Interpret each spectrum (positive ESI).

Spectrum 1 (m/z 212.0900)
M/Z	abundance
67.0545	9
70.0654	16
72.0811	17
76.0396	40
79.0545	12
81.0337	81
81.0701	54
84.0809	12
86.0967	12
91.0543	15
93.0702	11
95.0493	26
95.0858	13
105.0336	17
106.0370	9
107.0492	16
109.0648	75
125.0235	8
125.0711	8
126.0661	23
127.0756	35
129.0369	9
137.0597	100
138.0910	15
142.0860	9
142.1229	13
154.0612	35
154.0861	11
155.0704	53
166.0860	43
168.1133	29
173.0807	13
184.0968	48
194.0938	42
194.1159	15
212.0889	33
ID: Fragments with one fitting formula: 155.0704 C8H11O3+, 154.0612 C6H8N3O2+, 127.0756 C7H11O2+, 125.0235 C6H5O3+, 95.0858 C7H11+, 95.0493 C6H7O+, 91.0543 C7H7+, 86.0967 C5H12N+, 84.0809 C5H10N+, 81.0701 C6H9+, 81.0337 C5H5O+, 76.0396 C2H6NO2+, 72.0811 C4H10N+, 70.0654 C4H8N+, 67.0545 C5H7+. Possible markers: 91.0543 (benzyl or tropylium), 70.0654 (proline immonium). No confident formula. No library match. Eluted at 1.3 min.

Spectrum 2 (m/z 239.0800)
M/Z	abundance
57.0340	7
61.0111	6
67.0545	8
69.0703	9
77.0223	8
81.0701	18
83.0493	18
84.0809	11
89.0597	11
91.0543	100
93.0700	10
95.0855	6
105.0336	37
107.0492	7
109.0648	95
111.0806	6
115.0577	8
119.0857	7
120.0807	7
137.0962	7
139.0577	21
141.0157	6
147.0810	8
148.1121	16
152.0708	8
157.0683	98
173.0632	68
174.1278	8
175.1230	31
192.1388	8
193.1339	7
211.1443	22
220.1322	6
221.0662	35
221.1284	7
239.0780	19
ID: Fragments with one fitting formula: 120.0807 C8H10N+, 119.0857 C9H11+, 93.0700 C7H9+, 91.0543 C7H7+, 89.0597 C4H9O2+, 84.0809 C5H10N+, 83.0493 C5H7O+, 81.0701 C6H9+, 69.0703 C5H9+, 67.0545 C5H7+, 57.0340 C3H5O+. Possible markers: 91.0543 (benzyl or tropylium). No confident formula. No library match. Eluted at 1.3 min.

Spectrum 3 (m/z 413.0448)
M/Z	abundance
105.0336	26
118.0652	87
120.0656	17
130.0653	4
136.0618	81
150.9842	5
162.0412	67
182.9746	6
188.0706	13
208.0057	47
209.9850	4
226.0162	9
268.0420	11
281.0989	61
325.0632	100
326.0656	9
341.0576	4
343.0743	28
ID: Fragments with one fitting formula: 120.0656 C4H10NO3+, 118.0652 C8H8N+. No confident formula. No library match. Eluted at 1.3 min.

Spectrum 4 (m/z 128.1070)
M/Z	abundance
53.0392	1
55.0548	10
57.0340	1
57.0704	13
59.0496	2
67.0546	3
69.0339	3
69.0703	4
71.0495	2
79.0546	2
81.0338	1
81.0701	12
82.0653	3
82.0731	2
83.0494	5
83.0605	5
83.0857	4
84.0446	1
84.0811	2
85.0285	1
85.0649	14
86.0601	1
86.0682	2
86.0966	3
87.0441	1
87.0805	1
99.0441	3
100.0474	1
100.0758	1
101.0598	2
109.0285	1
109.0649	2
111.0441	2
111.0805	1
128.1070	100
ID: Likely formula C7H13NO ([M+H]+, ion C7H14NO+). Confidence 0.73. Eluted at 1.3 min.
Peaks: 128.1070 = C7H14NO+ (precursor); 111.0805 = C7H11O+; 100.0758 = C5H10NO+; 87.0805 = C5H11O+; 86.0966 = C5H12N+; 86.0601 = C4H8NO+; 85.0649 = C5H9O+; 84.0811 = C5H10N+; 84.0446 = C4H6NO+; 83.0857 = C6H11+; 83.0494 = C5H7O+; 82.0653 = C5H8N+; 81.0701 = C6H9+; 79.0546 = C6H7+; 71.0495 = C4H7O+; 69.0703 = C5H9+; 69.0339 = C4H5O+; 67.0546 = C5H7+; 59.0496 = C3H7O+; 57.0704 = C4H9+; 57.0340 = C3H5O+; 55.0548 = C4H7+; 53.0392 = C4H5+

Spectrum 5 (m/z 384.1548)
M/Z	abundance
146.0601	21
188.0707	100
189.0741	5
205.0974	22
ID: Best ion formula, uncertain: C20H22N3O5+. Likely class: Carboxylic acids and derivatives. Confidence 0.70. Eluted at 1.4 min.
Peaks: 205.0974 = C11H13N2O2+; 188.0707 = C11H10NO2+; 146.0601 = C9H8NO+

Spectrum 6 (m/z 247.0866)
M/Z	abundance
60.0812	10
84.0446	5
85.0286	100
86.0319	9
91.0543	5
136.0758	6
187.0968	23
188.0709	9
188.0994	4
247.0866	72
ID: The ion is C16H11N2O+. This ion alone may not settle the call. Eluted at 1.4 min.

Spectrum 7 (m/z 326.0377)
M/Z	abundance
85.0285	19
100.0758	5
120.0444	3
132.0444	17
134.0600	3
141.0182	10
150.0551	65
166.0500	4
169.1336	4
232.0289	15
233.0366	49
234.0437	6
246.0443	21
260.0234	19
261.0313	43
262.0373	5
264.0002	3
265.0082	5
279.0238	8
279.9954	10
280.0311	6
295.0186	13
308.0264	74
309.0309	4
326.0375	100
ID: [M+H]+ of C11H11N5O3S2, probably Urothion, CSc1c(C(O)CO)sc2nc3nc(N)[nH]c(=O)c3nc12. Confidence 0.77. Eluted at 1.4 min.
Peaks: 326.0375 = C11H12N5O3S2+ (precursor); 308.0264 = C11H10N5O2S2+; 295.0186 = C10H9N5O2S2+•; 280.0311 = C10H10N5OS2+; 279.9954 = C9H6N5O2S2+; 279.0238 = C10H9N5OS2+•; 264.0002 = C9H6N5OS2+ (piece *c1sc2nc3nc(N)[nH]c(=O)c3nc2c1SC); 261.0313 = C10H7N5O2S+•; 260.0234 = C10H6N5O2S+; 246.0443 = C10H8N5OS+; 234.0437 = C9H8N5OS+; 233.0366 = C9H7N5OS+•; 232.0289 = C9H6N5OS+; 166.0500 = C8H8NO3+; 150.0551 = C8H8NO2+; 134.0600 = C8H8NO+; 132.0444 = C8H6NO+; 120.0444 = C7H6NO+; 85.0285 = C4H5O2+
Structure candidates for C11H11N5O3S2 [M+H]+, most likely first: 0.77 Urothion, CSc1c(C(O)CO)sc2nc3nc(N)[nH]c(=O)c3nc12; 0.23 not listed

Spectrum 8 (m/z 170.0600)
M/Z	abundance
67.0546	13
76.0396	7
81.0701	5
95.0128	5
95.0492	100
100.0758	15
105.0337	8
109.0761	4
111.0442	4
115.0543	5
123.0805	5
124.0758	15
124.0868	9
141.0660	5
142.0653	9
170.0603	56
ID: Best ion formula, uncertain: C11H8NO+. Eluted at 1.4 min.

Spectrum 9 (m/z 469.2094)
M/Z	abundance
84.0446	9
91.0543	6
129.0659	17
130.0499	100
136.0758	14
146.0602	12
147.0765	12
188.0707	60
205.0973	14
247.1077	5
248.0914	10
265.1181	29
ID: Best ion formula, uncertain: C24H29N4O6+. Confidence 0.76. Eluted at 1.4 min.
Peaks: 265.1181 = C13H17N2O4+; 248.0914 = C13H14NO4+; 247.1077 = C13H15N2O3+; 205.0973 = C11H13N2O2+; 188.0707 = C11H10NO2+; 147.0765 = C5H11N2O3+; 146.0602 = C9H8NO+; 136.0758 = C8H10NO+; 130.0499 = C5H8NO3+; 129.0659 = C5H9N2O2+; 91.0543 = C7H7+; 84.0446 = C4H6NO+

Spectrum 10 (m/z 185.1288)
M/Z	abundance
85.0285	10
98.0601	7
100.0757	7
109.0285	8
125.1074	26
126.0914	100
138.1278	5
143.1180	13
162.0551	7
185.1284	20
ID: [M+H]+ of C9H16N2O2; best candidate, uncertain: N-[3-(2-oxopyrrolidin-1-yl)propyl]acetamide, CC(=O)NCCCN1CCCC1=O. Confidence 0.52. Eluted at 1.4 min.
Peaks: 185.1284 = C9H17N2O2+ (precursor); 143.1180 = C7H15N2O+; 126.0914 = C7H12NO+; 125.1074 = C7H13N2+; 100.0757 = C5H10NO+; 98.0601 = C5H8NO+; 85.0285 = C4H5O2+
Structure candidates for C9H16N2O2 [M+H]+, most likely first: 0.52 N-[3-(2-oxopyrrolidin-1-yl)propyl]acetamide, CC(=O)NCCCN1CCCC1=O; 0.48 not listed

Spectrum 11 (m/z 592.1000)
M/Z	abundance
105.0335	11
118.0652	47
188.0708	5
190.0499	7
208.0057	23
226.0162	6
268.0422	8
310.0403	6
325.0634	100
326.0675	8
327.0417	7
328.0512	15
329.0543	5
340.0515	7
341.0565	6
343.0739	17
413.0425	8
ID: Fragments with one fitting formula: 118.0652 C8H8N+. Ranked ion formulas (unconfirmed): C22H26NO16S+ 0.26. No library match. Eluted at 1.4 min.

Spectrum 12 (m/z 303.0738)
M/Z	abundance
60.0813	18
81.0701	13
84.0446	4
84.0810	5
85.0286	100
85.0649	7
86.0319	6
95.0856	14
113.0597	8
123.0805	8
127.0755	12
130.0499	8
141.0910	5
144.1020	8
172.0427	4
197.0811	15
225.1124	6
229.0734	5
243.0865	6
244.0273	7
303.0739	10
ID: [M+K]+ of C13H16N2O4, probably Phenylacetylglutamine, NC(=O)CCC(NC(=O)Cc1ccccc1)C(=O)O. Likely class: Carboxylic acids and derivatives. This ion alone may not settle the call. Confidence 0.84. Eluted at 1.4 min.
Peaks: 303.0739 = C13H16KN2O4+ (precursor); 229.0734 = C11H14KN2O+; 197.0811 = C10H13O4+; 144.1020 = C7H14NO2+; 141.0910 = C8H13O2+; 130.0499 = C5H8NO3+ (piece *C(CCC(N)=O)C(=O)O); 127.0755 = C7H11O2+; 123.0805 = C8H11O+; 113.0597 = C6H9O2+; 95.0856 = C7H11+; 85.0649 = C5H9O+; 85.0286 = C4H5O2+; 84.0810 = C5H10N+; 84.0446 = C4H6NO+; 81.0701 = C6H9+; 60.0813 = C3H10N+

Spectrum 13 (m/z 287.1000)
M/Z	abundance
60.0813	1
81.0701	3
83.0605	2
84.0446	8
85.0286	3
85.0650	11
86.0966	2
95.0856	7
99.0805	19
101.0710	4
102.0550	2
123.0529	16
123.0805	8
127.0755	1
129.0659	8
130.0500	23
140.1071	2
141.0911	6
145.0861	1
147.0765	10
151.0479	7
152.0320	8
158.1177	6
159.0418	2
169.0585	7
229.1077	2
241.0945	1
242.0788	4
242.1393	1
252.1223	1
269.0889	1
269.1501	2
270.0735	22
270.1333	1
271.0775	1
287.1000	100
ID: [M+Na]+ of C13H16N2O4; best candidate, uncertain: Phenylacetylglutamine, NC(=O)CCC(NC(=O)Cc1ccccc1)C(=O)O. Likely class: Carboxylic acids and derivatives. Confidence 0.65. Eluted at 1.4 min.
Peaks: 287.1000 = C13H16N2NaO4+ (precursor); 270.0735 = C13H13NNaO4+; 269.0889 = C13H14N2NaO3+; 242.0788 = C12H13NNaO3+; 241.0945 = C12H14N2NaO2+; 169.0585 = C5H10N2NaO3+; 159.0418 = C8H8NaO2+; 152.0320 = C5H7NNaO3+; 151.0479 = C5H8N2NaO2+; 147.0765 = C5H11N2O3+; 145.0861 = C7H13O3+; 141.0911 = C8H13O2+; 140.1071 = C8H14NO+; 130.0500 = C5H8NO3+; 129.0659 = C5H9N2O2+; 127.0755 = C7H11O2+; 123.0805 = C8H11O+; 123.0529 = C4H8N2NaO+; 102.0550 = C4H8NO2+; 101.0710 = C4H9N2O+; 99.0805 = C6H11O+; 95.0856 = C7H11+; 86.0966 = C5H12N+; 85.0650 = C5H9O+; 85.0286 = C4H5O2+; 84.0446 = C4H6NO+; 83.0605 = C4H7N2+; 81.0701 = C6H9+; 60.0813 = C3H10N+
Structure candidates for C13H16N2O4 [M+Na]+, most likely first: 0.65 Phenylacetylglutamine, NC(=O)CCC(NC(=O)Cc1ccccc1)C(=O)O; 0.35 not listed

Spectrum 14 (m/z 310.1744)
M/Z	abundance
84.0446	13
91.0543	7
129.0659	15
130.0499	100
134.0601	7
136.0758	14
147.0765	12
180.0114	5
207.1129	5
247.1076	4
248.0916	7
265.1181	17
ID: Best ion formula, uncertain: C15H24N3O4+. Likely class: Carboxylic acids and derivatives. Confidence 0.89. Eluted at 1.5 min.
Peaks: 265.1181 = C13H17N2O4+; 247.1076 = C13H15N2O3+; 207.1129 = C11H15N2O2+; 147.0765 = C5H11N2O3+; 136.0758 = C8H10NO+; 134.0601 = C8H8NO+; 130.0499 = C5H8NO3+; 129.0659 = C5H9N2O2+; 91.0543 = C7H7+; 84.0446 = C4H6NO+

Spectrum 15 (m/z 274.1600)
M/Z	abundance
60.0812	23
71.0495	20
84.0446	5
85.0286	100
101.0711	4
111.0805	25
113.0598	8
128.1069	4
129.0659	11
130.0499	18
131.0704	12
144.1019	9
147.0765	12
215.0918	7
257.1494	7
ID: Fragments with one fitting formula: 129.0659 C5H9N2O2+, 85.0286 C4H5O2+, 84.0446 C4H6NO+, 71.0495 C4H7O+, 60.0812 C3H10N+. Possible markers: 85.0286 (the acylcarnitine marker). No confident formula. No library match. Eluted at 1.5 min.

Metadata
Organism or sample type: Homo sapiens
Instrument: Q Exactive
Study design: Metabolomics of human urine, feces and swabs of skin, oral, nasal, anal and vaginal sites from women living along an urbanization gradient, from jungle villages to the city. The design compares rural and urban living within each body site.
Run details: method: C18 positive ESI, Q Exactive; clinical group: healthy; material: urine; extract: methanol
Study: Amerindians UrbanizationGradient
